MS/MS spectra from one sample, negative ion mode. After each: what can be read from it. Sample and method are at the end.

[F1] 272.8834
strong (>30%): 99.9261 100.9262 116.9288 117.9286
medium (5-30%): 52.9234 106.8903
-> Likely inorganic or metal-containing ion. RT 12.5 min. CE 77.

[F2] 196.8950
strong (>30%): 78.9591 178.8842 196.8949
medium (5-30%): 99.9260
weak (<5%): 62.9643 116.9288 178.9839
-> Likely inorganic or metal-containing ion. RT 12.5 min. CE 77.

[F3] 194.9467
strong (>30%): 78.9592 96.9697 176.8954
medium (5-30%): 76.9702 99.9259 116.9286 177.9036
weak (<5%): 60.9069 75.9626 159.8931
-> Likely inorganic or metal-containing ion. The spectrum may be mixed. RT 12.5 min. CE 77.

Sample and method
Sample origin: Escherichia coli
Acquired on: Thermo Orbitrap Exploris 240
Preparation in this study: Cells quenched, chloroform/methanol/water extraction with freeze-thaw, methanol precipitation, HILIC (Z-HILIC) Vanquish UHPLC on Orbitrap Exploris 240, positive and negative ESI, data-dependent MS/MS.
Dose: 4x MIC
Time: 4 h
Material: bacterial cell pellet
Strain: clinical isolate
Data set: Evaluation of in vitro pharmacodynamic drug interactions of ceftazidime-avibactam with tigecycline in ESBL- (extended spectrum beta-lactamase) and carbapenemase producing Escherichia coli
